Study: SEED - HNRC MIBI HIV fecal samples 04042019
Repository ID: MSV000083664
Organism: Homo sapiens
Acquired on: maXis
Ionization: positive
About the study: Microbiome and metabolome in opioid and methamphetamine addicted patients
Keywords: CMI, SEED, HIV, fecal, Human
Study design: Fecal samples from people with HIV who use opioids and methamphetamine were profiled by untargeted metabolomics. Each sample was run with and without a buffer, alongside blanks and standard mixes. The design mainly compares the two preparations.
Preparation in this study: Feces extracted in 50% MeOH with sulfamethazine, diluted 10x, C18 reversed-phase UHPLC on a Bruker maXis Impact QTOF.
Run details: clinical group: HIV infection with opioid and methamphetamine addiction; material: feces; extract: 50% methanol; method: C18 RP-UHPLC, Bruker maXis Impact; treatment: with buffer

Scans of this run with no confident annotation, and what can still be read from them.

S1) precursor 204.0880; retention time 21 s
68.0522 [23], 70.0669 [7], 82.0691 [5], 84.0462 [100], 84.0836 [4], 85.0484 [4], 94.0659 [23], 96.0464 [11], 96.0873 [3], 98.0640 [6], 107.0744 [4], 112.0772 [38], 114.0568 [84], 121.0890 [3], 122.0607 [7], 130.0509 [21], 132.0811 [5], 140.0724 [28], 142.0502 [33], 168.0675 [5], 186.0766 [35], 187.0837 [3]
Tentatively 1-(2,3-dihydroxypropyl)-5-oxopyrrolidine-2-carboxylic acid, O=C(O)C1CCC(=O)N1CC(O)CO (C8H13NO5, [M+H]+).
Assigned peaks: 70.0669 = C4H8N+; 84.0462 = C4H6NO+; 94.0659 = C6H8N+; 96.0464 = C5H6NO+; 112.0772 = C6H10NO+ (loss of C2H4O4); 114.0568 = C5H8NO2+ (loss of C3H6O3); 122.0607 = C7H8NO+ (loss of CH6O4); 130.0509 = C5H8NO3+ (loss of C3H6O2); 140.0724 = C7H10NO2+ (loss of CH2O2 + H2O); 142.0502 = C6H8NO3+ (loss of C2H6O2); 168.0675 = C8H10NO3+ (loss of 2 H2O); 186.0766 = C8H12NO4+ (loss of H2O)
Possible structures for C8H13NO5 [M+H]+ (probability): 0.52 1-(2,3-dihydroxypropyl)-5-oxopyrrolidine-2-carboxylic acid, O=C(O)C1CCC(=O)N1CC(O)CO; 0.04 3-hydroxy-2-(4-hydroxy-2-oxopyrrolidin-1-yl)butanoic acid, CC(O)C(C(=O)O)N1CC(O)CC1=O; 0.03 O=C(O)CN1C(=O)CCC1C(O)CO (in silico); 0.41 other

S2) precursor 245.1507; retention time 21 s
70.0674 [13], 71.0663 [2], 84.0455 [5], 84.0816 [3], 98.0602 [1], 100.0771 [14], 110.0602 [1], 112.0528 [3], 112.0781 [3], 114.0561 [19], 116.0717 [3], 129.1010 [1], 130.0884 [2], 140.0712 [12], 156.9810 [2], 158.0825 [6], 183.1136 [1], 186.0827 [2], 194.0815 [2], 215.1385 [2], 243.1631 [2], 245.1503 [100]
C11H21N2O4+; most likely C11H21N2O4 as [M]+. No structure assigned.
Assigned peaks: 84.0455 = C4H6NO+; 84.0816 = C5H10N+; 98.0602 = C5H8NO+; 100.0771 = C5H10NO+; 110.0602 = C6H8NO+; 114.0561 = C5H8NO2+; 116.0717 = C5H10NO2+; 130.0884 = C6H12NO2+; 140.0712 = C7H10NO2+; 158.0825 = C7H12NO3+ (loss of C4H9NO); 183.1136 = C9H15N2O2+ (loss of C2H6O2); 245.1503 = C11H21N2O4+ precursor
Possible structures for C11H21N2O4 [M]+ (probability): 0.18 C[N+](C)(C)C(CO)C(=O)N1CCCC1C(=O)O (in silico); 0.82 other

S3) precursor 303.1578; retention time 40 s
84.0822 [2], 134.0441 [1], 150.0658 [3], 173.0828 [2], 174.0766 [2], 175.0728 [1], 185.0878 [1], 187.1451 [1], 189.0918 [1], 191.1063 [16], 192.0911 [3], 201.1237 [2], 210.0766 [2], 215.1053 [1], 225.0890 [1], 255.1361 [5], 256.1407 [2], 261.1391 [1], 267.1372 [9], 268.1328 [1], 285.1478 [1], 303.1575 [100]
C14H19N6O2+; most likely C14H18N6O2 as [M+H]+. No structure assigned.
Assigned peaks: 84.0822 = C5H10N+; 173.0828 = C9H9N4+; 175.0728 = C7H7N6+; 215.1053 = C10H11N6+ (loss of C4H8O2); 225.0890 = C11H9N6+ (loss of C3H10O2); 255.1361 = C13H15N6+ (loss of CH4O2); 267.1372 = C14H15N6+ (loss of 2 H2O); 285.1478 = C14H17N6O+ (loss of H2O); 303.1575 = C14H19N6O2+ precursor
Possible structures for C14H18N6O2 [M+H]+ (probability): 0.31 Nc1nc(NC2CC2)c2ncn(C=C3CC3(CO)CO)c2n1; 0.05 C=CCNc1nc(N)nc2c1ncn2C=C1CC1(CO)CO; 0.64 other

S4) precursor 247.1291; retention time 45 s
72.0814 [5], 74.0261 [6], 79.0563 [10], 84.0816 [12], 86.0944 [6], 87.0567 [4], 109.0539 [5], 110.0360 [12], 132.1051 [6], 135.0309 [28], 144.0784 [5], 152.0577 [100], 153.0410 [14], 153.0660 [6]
Ion formula probably C11H15N6O+. This scan alone may not settle the call.
Assigned peaks: 72.0814 = C4H10N+; 79.0563 = C6H7+; 84.0816 = C5H10N+; 87.0567 = C3H7N2O+; 110.0360 = C4H4N3O+; 135.0309 = C5H3N4O+; 152.0577 = C5H6N5O+ (loss of C6H9N)
Possible structures for C11H14N6O [M+H]+ (probability): 0.37 Nc1nc(N)c2ncn(C3C=CC(CO)C3)c2n1; 0.03 C=C1C(CO)C1Cn1cnc2c(N)nc(N)nc21; 0.60 other

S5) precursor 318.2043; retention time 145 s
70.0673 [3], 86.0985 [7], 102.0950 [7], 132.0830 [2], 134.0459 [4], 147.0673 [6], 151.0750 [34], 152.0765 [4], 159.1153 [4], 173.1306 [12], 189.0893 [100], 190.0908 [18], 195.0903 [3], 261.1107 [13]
Ion formula probably C14H28N3O5+. This scan alone may not settle the call.
Assigned peaks: 86.0985 = C5H12N+; 134.0459 = C4H8NO4+; 147.0673 = C6H11O4+; 173.1306 = C8H17N2O2+; 189.0893 = C7H13N2O4+

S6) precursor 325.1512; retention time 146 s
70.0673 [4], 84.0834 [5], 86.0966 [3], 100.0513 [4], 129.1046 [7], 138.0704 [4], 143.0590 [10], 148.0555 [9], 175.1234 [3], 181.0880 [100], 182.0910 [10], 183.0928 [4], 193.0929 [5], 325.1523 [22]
C14H21N4O5+; most likely C14H20N4O5 as [M+H]+. No structure assigned.
Assigned peaks: 100.0513 = C3H6N3O+; 129.1046 = C6H13N2O+; 181.0880 = C10H13O3+; 193.0929 = C5H13N4O4+; 325.1523 = C14H21N4O5+ precursor

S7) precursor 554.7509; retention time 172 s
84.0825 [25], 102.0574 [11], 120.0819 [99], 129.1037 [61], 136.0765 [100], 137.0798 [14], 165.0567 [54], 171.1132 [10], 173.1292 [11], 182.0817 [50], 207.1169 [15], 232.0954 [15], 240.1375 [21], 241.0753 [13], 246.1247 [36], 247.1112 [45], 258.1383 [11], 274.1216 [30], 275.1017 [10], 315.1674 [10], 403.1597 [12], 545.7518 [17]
By mass alone: 120.0819 C8H10N+, 84.0825 C5H10N+. Possible markers: 120.0819 (phenylalanine immonium), 84.0825 (lysine or pipecolate immonium). Formula: undetermined. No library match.

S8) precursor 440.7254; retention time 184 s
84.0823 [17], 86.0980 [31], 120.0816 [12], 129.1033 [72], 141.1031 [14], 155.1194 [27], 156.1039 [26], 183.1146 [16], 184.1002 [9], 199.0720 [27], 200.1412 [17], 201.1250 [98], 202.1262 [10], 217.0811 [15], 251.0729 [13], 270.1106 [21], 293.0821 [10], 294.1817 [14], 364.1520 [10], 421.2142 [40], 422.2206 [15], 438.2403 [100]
By mass alone: 120.0816 C8H10N+, 86.0980 C5H12N+, 84.0823 C5H10N+. Possible markers: 86.0980 (leucine or isoleucine immonium), 84.0823 (lysine or pipecolate immonium). Formula: undetermined. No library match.

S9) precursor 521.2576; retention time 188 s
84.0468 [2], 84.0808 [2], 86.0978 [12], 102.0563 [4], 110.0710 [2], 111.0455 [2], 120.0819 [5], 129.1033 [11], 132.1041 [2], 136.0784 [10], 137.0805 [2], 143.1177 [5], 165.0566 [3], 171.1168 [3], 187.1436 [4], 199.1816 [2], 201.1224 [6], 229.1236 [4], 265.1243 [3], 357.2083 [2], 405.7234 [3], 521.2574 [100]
By mass alone: 132.1041 C6H14NO2+, 120.0819 C8H10N+, 102.0563 C4H8NO2+, 86.0978 C5H12N+, 84.0808 C5H10N+. Possible markers: 120.0819 (phenylalanine immonium), 86.0978 (leucine or isoleucine immonium), 84.0808 (lysine or pipecolate immonium). Formula: undetermined. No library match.

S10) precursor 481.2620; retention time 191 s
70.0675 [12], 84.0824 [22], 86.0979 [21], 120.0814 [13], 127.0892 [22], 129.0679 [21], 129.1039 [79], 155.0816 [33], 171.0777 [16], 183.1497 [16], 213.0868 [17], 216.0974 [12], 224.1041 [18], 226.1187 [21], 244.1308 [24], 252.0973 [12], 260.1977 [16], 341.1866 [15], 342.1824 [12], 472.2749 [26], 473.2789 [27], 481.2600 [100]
By mass alone: 86.0979 C5H12N+, 84.0824 C5H10N+. Possible markers: 86.0979 (leucine or isoleucine immonium), 84.0824 (lysine or pipecolate immonium). Formula: undetermined. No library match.

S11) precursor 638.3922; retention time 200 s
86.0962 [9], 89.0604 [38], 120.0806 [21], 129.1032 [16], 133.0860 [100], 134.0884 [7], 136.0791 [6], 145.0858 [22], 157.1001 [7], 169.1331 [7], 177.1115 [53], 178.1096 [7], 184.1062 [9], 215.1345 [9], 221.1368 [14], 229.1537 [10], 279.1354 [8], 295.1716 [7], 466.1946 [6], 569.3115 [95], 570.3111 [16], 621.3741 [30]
Ion formula probably C27H60NO15+. Likely class: Glycerolipids. This scan alone may not settle the call.
Assigned peaks: 89.0604 = C4H9O2+; 133.0860 = C6H13O3+; 145.0858 = C7H13O3+; 178.1096 = C7H16NO4+; 295.1716 = C20H23O2+; 621.3741 = C27H57O15+ (loss of NH3)

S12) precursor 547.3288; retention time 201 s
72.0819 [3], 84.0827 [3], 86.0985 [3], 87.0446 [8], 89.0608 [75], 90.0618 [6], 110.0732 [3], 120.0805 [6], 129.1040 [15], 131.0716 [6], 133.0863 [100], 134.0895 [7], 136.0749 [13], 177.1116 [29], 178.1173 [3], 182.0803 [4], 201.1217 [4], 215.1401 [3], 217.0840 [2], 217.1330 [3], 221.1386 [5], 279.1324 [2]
By mass alone: 89.0608 C4H9O2+, 87.0446 C4H7O2+. Possible markers: 89.0608 (polyethylene glycol unit). Formula: undetermined. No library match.

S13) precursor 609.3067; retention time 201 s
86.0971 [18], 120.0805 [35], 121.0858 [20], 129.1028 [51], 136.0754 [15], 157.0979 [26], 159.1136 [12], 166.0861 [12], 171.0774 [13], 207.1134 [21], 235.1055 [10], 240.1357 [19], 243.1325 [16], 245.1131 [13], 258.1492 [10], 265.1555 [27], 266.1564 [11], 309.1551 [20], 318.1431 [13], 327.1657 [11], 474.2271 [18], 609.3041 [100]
By mass alone: 121.0858 C5H13O3+, 86.0971 C5H12N+. Possible markers: 86.0971 (leucine or isoleucine immonium). Formula: undetermined. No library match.

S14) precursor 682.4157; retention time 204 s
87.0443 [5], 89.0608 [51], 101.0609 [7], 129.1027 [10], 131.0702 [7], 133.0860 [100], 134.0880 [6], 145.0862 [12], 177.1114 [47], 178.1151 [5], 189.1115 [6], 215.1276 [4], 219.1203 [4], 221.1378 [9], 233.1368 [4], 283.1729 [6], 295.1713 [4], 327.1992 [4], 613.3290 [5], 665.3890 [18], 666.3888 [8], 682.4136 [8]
Losses from the precursor: NH3 to 665.3890. By mass alone: 89.0608 C4H9O2+. Possible markers: 89.0608 (polyethylene glycol unit). Formula: undetermined. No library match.

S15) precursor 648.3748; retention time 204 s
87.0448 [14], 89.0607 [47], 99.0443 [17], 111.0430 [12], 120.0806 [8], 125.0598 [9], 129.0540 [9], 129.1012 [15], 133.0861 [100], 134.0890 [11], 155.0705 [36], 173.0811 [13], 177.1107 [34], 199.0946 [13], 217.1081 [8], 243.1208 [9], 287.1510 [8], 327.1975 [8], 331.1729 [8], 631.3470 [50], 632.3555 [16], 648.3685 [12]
Losses from the precursor: NH3 to 631.3470. By mass alone: 89.0607 C4H9O2+, 87.0448 C4H7O2+. Possible markers: 89.0607 (polyethylene glycol unit). Formula: undetermined. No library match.
